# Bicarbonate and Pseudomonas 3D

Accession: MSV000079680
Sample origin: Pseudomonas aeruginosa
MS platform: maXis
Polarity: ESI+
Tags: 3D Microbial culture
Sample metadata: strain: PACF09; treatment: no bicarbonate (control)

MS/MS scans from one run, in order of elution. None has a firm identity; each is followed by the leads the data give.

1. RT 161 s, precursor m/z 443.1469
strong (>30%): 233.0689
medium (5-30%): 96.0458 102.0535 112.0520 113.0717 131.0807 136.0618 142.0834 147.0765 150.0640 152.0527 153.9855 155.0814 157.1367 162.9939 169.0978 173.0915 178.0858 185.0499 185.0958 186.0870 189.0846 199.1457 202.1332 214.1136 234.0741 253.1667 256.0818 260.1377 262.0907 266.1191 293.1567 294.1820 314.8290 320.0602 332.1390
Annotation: By mass alone: 131.0807 C5H11N2O2+, 113.0717 C5H9N2O+, 102.0535 C4H8NO2+.

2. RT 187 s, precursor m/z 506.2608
strong (>30%): 116.0705 [C5H10NO2+] 117.1040 136.0769 211.1062 228.1346 [C10H18N3O3+] 279.1345 [C14H19N2O4+]
medium (5-30%): 86.9739 101.0719 [C4H9N2O+] 129.0651 [C5H9N2O2+] 130.0694 132.0862 146.1017 147.0451 [C9H7O2+] 147.1126 [C6H15N2O2+] 166.1304 172.1123 [C12H14N+] 181.0559 183.1125 [C9H15N2O2+] 194.0821 [C10H12NO3+] 200.9451 205.0347 232.0792 [C7H12N4O5+•] 246.1236 [C13H16N3O2+] 262.1083 264.1335 [C13H18N3O3+] 280.1408 325.1694 329.1893 341.2247 349.1429 363.2032 [C18H27N4O4+ (C6H9NO3 lost)] 380.0519 391.1964 [C19H27N4O5+ (C5H9NO2 lost)] 397.2073 [C18H29N4O6+ (C6H7NO lost)] 419.6666 470.2495
Annotation: Best ion formula, uncertain: C24H36N5O7+.
Possible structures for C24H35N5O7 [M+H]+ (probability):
  CC(C)C(NC(=O)C(CCC(N)=O)NC(=O)C(N)Cc1ccc(O)cc1)C(=O)N1CCCC1C(=O)O 0.08
  CC(C)C(NC(=O)C(N)CCC(N)=O)C(=O)NC(Cc1ccc(O)cc1)C(=O)N1CCCC1C(=O)O (in silico) 0.04
  none of these 0.88

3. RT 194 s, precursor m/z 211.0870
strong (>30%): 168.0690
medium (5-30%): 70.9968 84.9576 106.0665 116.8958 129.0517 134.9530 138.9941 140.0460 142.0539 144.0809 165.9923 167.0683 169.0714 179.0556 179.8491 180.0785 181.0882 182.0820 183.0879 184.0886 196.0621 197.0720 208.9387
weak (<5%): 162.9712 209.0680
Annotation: C13H11N2O+; most likely C13H10N2O as [M+H]+. No structure assigned.

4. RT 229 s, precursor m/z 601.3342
strong (>30%): 141.1020 [C7H13N2O+] 203.1017 [C8H15N2O4+] 272.1754 [C16H22N3O+] 300.1708 [C17H22N3O2+]
medium (5-30%): 86.0980 110.0698 131.0669 132.0816 [C9H10N+] 159.0903 [C10H11N2+] 169.1313 184.1207 187.0843 195.0805 [C14H11O+] 204.1060 214.1221 [C14H16NO+] 232.0578 243.1711 [C12H23N2O3+] 249.1561 [C9H21N4O4+] 259.3045 261.7269 270.1781 [C8H24N5O5+] 272.9034 273.1809 274.1183 [C14H16N3O3+] 284.1712 293.3675 301.1728 302.1713 [C13H24N3O5+] 309.2001 310.1832 312.1609 [C19H22NO3+] 329.2144 [C10H29N6O6+] 367.2374 [C23H31N2O2+] 399.2366 419.2267 599.3266
Annotation: C30H45N6O7+; most likely C30H44N6O7 as [M+H]+. No structure assigned. Class: Polypeptides. This scan alone may not settle the call.
Possible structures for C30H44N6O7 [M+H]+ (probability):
  CC(C)CC(N)C(=O)NC(Cc1c[nH]c2ccccc12)C(=O)NC(C(=O)N1CCCC1C(=O)NC(CO)C(=O)O)C(C)C (in silico) 0.12
  CCC(C)C(N)C(=O)NC(Cc1c[nH]c2ccccc12)C(=O)NC(C(=O)N1CCCC1C(=O)NC(CO)C(=O)O)C(C)C (in silico) 0.04
  none of these 0.84

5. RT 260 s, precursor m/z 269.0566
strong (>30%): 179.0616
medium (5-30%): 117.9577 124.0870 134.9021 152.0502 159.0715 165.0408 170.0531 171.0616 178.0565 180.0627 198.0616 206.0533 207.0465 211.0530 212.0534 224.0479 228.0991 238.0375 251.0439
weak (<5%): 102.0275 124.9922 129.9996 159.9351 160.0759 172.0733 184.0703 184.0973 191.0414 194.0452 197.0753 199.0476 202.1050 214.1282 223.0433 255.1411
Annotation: Best ion formula, uncertain: C14H9N2O4+.

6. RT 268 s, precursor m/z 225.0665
strong (>30%): 179.0609 [C12H7N2+ (CH2O2 lost)]
medium (5-30%): 99.0536 100.0254 102.0334 [C7H4N+ (C6H5NO2 lost)] 121.0784 122.0559 128.0486 [C9H6N+ (C4H3NO2 lost)] 130.0381 131.0056 135.0406 152.0506 153.0468 154.0524 170.0586 [C11H8NO+ (C2HNO lost)] 171.0551 [C10H7N2O+ (C3H2O lost)] 179.0937 180.0658 181.0613 183.0703 207.0586 208.0594 210.1125
weak (<5%): 63.0516 70.0152 111.0725 120.0394 197.0724
Annotation: Tentatively phenazine-1-carboxylic acid, O=C(O)c1cccc2nc3ccccc3nc12 (C13H8N2O2, [M+H]+). This scan alone may not settle the call.
Possible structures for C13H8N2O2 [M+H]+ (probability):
  phenazine-1-carboxylic acid, O=C(O)c1cccc2nc3ccccc3nc12 0.57
  none of these 0.43

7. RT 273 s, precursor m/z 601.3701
strong (>30%): 300.1691 [C17H22N3O2+]
medium (5-30%): 86.0605 [C4H8NO+] 86.0956 [C5H12N+] 110.0691 133.0934 141.1032 [C7H13N2O+] 143.1048 155.0431 159.0976 171.0317 188.0882 189.1229 [C8H17N2O3+] 195.0988 [C7H11N6O+] 199.1750 199.1990 225.0739 249.1626 [C19H21+] 254.1640 [C16H20N3+] 270.0901 [C19H12NO+] 272.0309 272.1761 [C16H22N3O+] 273.1804 294.1786 301.1788 302.1591 303.0790 309.0327 357.1971 360.1638 [C17H22N5O4+] 379.1651 413.2470 470.9828 504.2625 505.2603 514.0922 598.9184
Annotation: Best ion formula, uncertain: C31H49N6O6+. This scan alone may not settle the call.

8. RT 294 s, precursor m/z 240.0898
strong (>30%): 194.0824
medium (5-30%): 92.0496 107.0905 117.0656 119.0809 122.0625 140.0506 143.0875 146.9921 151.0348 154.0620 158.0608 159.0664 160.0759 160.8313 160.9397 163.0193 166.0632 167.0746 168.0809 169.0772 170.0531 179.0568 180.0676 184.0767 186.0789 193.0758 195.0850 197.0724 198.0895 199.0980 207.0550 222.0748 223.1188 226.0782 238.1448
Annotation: By mass alone: 92.0496 C6H6N+.

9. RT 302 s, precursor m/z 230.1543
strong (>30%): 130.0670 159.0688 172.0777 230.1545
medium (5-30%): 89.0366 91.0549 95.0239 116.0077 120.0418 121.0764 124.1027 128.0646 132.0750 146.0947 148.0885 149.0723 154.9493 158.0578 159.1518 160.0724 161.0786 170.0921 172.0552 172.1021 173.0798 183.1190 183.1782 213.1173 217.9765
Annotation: C15H20NO+; most likely C15H19NO as [M+H]+. No structure assigned. Some main peaks are unassigned, so the spectrum may be mixed.

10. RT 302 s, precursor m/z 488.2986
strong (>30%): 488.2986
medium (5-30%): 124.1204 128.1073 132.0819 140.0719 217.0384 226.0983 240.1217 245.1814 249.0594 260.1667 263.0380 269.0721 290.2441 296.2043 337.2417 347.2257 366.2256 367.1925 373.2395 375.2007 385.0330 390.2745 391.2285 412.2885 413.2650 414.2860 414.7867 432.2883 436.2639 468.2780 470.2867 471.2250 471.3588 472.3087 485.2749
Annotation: Composition C26H43NNaO6+; not identified further. This scan alone may not settle the call.

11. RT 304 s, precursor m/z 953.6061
strong (>30%): 488.2984
medium (5-30%): 133.0959 [C5H13N2O2+] 158.9663 318.1430 348.9391 411.0703 412.2844 430.3016 430.9572 431.3617 432.2942 448.2909 450.3107 [C31H41NNa+] 461.8477 466.3187 467.3210 468.3307 470.1510 483.3400 488.3757 489.3009 489.3561 490.2941 505.2698 510.2795 630.2490 [C30H41NNaO12+] 650.4247 684.6376 715.2387 953.5989 [precursor]
weak (<5%): 136.0754 [C8H10NO+] 347.2849 449.2995 488.7360 491.9229 619.1793
Annotation: Best ion formula, uncertain: C52H86N2NaO12+.

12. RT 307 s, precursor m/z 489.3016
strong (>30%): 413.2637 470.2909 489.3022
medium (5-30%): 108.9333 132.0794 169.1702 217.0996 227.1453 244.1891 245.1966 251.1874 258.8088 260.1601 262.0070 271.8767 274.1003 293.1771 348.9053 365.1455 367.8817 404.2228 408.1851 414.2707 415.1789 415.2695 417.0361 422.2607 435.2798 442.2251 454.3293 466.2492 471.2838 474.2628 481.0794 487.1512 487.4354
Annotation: Losses from the precursor: C2H5NO2 to 414.2707. By mass alone: 169.1702 C10H21N2+.

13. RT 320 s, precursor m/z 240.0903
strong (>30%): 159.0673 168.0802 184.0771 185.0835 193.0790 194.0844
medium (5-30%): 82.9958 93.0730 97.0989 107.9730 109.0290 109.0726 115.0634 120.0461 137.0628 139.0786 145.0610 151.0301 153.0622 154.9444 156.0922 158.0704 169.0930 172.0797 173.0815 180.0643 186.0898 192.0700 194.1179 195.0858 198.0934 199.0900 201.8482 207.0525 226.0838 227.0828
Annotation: Losses from the precursor: CH2O2 to 194.0844.

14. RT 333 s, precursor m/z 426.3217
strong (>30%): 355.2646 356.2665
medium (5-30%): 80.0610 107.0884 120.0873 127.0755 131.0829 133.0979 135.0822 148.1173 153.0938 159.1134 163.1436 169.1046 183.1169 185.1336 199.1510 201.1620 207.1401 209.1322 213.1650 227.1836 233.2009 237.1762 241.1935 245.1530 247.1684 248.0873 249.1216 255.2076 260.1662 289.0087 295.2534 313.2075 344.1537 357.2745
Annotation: Tentatively cholic acid, CC(CCC(=O)O)C1CCC2C3C(O)CC4CC(O)CCC4(C)C3CC(O)C12C or a related isomer (C24H40O5, [M+NH4]+). Some main peaks are unassigned, so the spectrum may be mixed.

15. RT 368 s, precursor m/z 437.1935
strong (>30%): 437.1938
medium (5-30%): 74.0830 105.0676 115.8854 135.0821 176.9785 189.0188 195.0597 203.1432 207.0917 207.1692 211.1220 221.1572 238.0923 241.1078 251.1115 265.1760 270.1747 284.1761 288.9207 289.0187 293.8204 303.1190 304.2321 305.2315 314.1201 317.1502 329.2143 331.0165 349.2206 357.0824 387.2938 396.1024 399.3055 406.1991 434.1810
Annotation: Best ion formula, uncertain: C24H30NaO6+. This scan alone may not settle the call.
